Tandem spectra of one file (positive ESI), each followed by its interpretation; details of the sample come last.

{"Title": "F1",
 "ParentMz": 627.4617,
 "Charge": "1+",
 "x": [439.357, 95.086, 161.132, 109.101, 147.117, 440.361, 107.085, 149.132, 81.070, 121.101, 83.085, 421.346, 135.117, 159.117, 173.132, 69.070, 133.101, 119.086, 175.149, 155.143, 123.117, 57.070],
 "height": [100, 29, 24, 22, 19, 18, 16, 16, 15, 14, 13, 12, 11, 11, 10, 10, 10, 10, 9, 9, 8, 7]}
C39H63O6+; most likely C39H62O6 as [M+H]+. No structure assigned. This scan alone may not settle the call. Estimated probability 0.82. Retention time: 520 s.
Possible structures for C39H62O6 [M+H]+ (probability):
- C=C(C)C1CCC2(C(=O)OCC)CCC3(C)C(CCC4C5(C)CCC(OC(=O)CC(C)(C)CC(=O)O)C(C)(C)C5CCC43C)C12, p=0.06
- C=C(C)C1CCC2(C(=O)OCCC)CCC3(C)C(CCC4C5(C)CCC(OC(=O)CC(C)(C)C(=O)O)C(C)(C)C5CCC43C)C12, p=0.05
- CC1(C)CCC2(C(=O)O)CCC3(C)C(=CCC4C5(C)CCC(OC(=O)CCCCCCCC(=O)O)C(C)(C)C5CCC43C)C2C1 (in silico), p=0.03
- something else, p=0.86

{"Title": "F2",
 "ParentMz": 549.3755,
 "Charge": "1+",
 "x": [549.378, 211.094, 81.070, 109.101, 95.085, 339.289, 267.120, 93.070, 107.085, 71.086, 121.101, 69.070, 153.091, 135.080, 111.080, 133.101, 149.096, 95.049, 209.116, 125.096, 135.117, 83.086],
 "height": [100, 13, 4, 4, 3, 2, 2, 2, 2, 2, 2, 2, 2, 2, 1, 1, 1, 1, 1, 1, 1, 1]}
Main product ions: 211.094 C9H16NaO4+, 109.101 C8H13+, 95.085 C7H11+, 81.070 C6H9+. Best ion formula, uncertain: C30H54NaO7+. Retention time: 519 s.

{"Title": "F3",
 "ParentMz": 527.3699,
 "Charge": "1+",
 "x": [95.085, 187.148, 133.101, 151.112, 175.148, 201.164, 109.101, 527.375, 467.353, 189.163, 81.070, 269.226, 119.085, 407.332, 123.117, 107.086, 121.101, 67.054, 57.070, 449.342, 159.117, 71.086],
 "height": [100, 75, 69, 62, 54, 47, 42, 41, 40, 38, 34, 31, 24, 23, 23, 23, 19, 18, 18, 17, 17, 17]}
Small ions: 151.112 C10H15O+, 133.101 C10H13+, 109.101 C8H13+, 95.085 C7H11+, 81.070 C6H9+. Tentative formulas, best first: C31H52NaO5+ (100% of fragment height). Retention time: 524 s.

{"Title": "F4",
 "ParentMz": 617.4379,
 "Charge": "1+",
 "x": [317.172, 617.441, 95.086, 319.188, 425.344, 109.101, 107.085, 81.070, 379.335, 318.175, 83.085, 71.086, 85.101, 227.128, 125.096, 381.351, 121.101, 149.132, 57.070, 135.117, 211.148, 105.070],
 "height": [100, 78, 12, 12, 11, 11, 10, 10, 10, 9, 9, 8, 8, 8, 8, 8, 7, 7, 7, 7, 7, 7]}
Small ions: 109.101 C8H13+, 107.085 C8H11+, 95.086 C7H11+, 83.085 C6H11+, 81.070 C6H9+. Retention time: 512 s.

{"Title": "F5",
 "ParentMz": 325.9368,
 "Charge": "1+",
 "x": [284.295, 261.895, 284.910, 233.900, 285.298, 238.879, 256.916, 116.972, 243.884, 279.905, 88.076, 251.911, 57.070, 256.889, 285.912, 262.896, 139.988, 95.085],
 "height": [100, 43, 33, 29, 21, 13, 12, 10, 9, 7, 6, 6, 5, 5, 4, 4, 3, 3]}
Likely inorganic or metal-containing ion. Estimated probability 0.80. Retention time: 517 s.

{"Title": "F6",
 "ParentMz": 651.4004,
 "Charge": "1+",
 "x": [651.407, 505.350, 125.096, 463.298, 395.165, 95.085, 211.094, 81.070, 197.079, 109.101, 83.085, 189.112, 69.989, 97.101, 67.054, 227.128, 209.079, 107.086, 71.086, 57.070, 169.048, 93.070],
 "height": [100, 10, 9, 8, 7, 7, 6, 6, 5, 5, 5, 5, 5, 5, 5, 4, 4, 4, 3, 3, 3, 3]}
Small ions: 109.101 C8H13+, 97.101 C7H13+, 95.085 C7H11+, 83.085 C6H11+, 81.070 C6H9+. Retention time: 521 s.

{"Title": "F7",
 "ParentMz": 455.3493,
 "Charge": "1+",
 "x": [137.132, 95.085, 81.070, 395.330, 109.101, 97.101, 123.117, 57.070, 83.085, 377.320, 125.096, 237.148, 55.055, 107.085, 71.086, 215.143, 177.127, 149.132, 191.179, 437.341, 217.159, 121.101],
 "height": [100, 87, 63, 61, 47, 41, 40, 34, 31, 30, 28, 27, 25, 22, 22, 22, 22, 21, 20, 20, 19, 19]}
Main product ions: 137.132 C10H17+, 95.085 C7H11+, 81.070 C6H9+. C30H47O3+; most likely C30H46O3 as [M+H]+. No structure assigned. Estimated probability 0.80. Retention time: 523 s.

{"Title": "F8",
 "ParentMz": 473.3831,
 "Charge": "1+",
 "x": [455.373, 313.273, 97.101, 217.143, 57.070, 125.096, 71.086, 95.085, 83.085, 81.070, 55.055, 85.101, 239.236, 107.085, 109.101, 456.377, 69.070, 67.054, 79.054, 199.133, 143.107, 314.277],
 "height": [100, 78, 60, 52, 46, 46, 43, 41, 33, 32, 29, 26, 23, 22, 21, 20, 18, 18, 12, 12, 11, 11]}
Losses from the precursor: H2O to 455.373. Assigned ions: 455.373 C27H51O5+, 313.273 C19H37O3+, 217.143 C11H21O4+, 97.101 C7H13+. Best ion formula, uncertain: C27H53O6+. Retention time: 519 s.

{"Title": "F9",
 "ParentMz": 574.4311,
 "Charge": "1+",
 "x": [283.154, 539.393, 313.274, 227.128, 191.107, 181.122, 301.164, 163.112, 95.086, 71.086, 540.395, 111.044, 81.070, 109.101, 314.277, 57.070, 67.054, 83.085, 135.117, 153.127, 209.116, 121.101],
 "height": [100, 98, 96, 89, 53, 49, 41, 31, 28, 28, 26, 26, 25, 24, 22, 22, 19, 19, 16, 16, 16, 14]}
Losses from the precursor: H2O + NH3 to 539.393. Main product ions: 539.393 C31H55O7+, 313.274 C19H37O3+, 283.154 C15H23O5+, 227.128 C12H19O4+. Best ion formula, uncertain: C31H60NO8+. Retention time: 515 s.

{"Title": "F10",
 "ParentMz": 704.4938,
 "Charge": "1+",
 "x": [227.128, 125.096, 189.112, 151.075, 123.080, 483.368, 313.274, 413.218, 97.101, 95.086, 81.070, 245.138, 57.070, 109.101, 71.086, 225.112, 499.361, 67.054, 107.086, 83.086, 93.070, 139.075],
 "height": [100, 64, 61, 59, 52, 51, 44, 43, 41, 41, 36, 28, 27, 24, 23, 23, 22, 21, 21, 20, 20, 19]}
Best ion formula, uncertain: C37H70NO11+. Retention time: 515 s.

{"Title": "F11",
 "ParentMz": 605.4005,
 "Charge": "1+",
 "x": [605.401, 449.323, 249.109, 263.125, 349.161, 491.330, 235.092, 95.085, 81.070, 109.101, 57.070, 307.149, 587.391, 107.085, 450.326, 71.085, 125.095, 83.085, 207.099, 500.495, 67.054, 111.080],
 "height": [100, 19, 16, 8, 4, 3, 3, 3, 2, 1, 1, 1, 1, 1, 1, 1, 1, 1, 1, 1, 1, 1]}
Fragments: 449.323 C25H46NaO5+, 349.161 C17H26NaO6+, 263.125 C13H20NaO4+, 249.109 C12H18NaO4+, 95.085 C7H11+, 81.070 C6H9+. Best ion formula, uncertain: C33H58NaO8+. Estimated probability 0.59. Retention time: 526 s.

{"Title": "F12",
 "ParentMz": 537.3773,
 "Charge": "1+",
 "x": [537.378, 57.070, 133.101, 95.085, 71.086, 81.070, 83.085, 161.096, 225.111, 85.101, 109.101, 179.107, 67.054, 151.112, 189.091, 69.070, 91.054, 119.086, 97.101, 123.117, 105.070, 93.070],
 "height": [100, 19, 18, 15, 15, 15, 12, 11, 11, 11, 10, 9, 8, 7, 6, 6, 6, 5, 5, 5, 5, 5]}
Best ion formula, uncertain: C29H54NaO7+. Retention time: 518 s.

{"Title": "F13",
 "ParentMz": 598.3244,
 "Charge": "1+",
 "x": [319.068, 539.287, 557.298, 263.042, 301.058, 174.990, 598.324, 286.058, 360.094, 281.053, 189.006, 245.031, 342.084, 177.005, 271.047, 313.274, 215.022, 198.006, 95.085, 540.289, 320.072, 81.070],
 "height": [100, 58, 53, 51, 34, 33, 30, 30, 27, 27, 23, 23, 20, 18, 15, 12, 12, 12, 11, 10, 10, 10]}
Small ions: 95.085 C7H11+, 81.070 C6H9+. Retention time: 516 s.

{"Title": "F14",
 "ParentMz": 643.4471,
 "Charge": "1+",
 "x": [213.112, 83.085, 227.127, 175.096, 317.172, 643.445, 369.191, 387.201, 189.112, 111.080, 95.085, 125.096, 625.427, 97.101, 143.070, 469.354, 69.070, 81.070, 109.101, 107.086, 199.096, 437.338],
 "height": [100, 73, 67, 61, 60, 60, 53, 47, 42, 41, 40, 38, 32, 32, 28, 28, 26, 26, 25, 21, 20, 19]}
Small ions: 143.070 C7H11O3+, 111.080 C7H11O+, 97.101 C7H13+, 95.085 C7H11+, 83.085 C6H11+. Retention time: 525 s.

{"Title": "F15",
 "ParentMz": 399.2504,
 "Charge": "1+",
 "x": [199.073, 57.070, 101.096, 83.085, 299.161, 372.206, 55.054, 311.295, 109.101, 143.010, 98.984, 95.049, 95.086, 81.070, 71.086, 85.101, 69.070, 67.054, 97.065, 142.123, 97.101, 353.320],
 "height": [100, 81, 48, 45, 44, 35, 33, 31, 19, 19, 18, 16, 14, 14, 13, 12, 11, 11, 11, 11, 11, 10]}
Assigned ions: 199.073 C6H16O5P+, 57.070 C4H9+. Tentatively Tri(butoxyethyl)phosphate, CCCCOCCOP(=O)(OCCOCCCC)OCCOCCCC (C18H39O7P, [M+H]+). Estimated probability 0.65. Retention time: 524 s.
Possible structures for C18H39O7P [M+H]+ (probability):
- Tri(butoxyethyl)phosphate, CCCCOCCOP(=O)(OCCOCCCC)OCCOCCCC, p=0.65
- tris[2-(2-methylpropoxy)ethyl] phosphate, CC(C)COCCOP(=O)(OCCOCC(C)C)OCCOCC(C)C, p=0.03
- tris(2-butan-2-yloxyethyl) phosphate, CCC(C)OCCOP(=O)(OCCOC(C)CC)OCCOC(C)CC, p=0.03
- something else, p=0.29

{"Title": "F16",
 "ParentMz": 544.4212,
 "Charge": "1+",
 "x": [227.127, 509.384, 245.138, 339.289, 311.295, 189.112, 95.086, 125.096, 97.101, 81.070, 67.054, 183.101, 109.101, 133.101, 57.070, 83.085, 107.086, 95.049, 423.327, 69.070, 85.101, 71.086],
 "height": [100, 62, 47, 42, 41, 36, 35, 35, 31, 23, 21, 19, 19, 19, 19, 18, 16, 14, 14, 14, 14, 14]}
Losses from the precursor: H2O + NH3 to 509.384. Peaks explained: 509.384 C30H53O6+, 339.289 C21H39O3+, 311.295 C20H39O2+, 245.138 C12H21O5+, 227.127 C12H19O4+, 189.112 C9H17O4+. Best ion formula, uncertain: C30H58NO7+. Retention time: 522 s.

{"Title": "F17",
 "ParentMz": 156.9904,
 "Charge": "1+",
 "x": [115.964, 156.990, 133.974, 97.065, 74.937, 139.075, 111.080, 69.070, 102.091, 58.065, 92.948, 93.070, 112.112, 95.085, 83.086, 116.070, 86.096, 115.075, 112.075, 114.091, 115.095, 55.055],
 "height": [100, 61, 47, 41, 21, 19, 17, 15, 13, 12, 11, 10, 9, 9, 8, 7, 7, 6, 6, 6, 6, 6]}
Likely inorganic or metal-containing ion. This scan alone may not settle the call. Estimated probability 0.78. Retention time: 527 s.

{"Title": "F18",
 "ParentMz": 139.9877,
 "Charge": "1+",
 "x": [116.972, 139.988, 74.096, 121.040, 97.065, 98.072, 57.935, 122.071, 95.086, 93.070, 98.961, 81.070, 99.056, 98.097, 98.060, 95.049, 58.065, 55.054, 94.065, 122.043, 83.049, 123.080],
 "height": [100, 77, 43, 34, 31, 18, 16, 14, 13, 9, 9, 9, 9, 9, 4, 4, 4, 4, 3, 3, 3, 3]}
Likely inorganic or metal-containing ion. This scan alone may not settle the call. Estimated probability 0.78. Retention time: 525 s.

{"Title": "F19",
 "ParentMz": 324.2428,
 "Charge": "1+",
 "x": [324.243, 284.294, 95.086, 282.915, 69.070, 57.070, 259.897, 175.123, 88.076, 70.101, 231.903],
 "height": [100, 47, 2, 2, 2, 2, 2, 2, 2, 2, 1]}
Main product ions: 95.086 C7H11+, 69.070 C5H9+. Best ion formula, uncertain: C21H30N3+. Retention time: 513 s.

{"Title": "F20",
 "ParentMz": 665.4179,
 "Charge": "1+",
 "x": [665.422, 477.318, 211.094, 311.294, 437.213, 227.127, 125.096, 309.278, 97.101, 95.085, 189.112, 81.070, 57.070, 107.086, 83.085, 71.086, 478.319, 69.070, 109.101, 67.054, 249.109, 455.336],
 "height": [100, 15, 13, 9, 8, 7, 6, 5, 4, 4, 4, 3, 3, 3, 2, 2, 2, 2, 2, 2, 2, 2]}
Small ions: 107.086 C8H11+, 97.101 C7H13+, 95.085 C7H11+, 81.070 C6H9+, 57.070 C4H9+. Retention time: 514 s.

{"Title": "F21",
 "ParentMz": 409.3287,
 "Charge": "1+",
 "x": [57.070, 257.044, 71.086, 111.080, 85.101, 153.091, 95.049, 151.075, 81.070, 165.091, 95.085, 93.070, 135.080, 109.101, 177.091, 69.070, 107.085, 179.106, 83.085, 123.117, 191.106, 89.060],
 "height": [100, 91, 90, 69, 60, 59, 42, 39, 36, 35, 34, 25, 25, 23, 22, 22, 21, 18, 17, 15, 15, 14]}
Small ions: 111.080 C7H11O+, 95.049 C6H7O+, 85.101 C6H13+, 71.086 C5H11+, 57.070 C4H9+. Retention time: 522 s.

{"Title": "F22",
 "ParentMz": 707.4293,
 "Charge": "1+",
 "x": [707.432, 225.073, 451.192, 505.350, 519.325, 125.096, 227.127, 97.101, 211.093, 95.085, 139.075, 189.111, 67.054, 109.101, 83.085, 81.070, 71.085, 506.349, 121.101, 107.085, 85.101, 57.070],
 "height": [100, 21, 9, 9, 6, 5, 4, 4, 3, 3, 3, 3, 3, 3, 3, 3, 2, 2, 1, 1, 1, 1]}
Small ions: 109.101 C8H13+, 97.101 C7H13+, 95.085 C7H11+, 83.085 C6H11+, 67.054 C5H7+. Retention time: 518 s.

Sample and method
MS platform: Q Exactive
Run type: blank
Method: C18 positive ESI Q Exactive Plus
Study: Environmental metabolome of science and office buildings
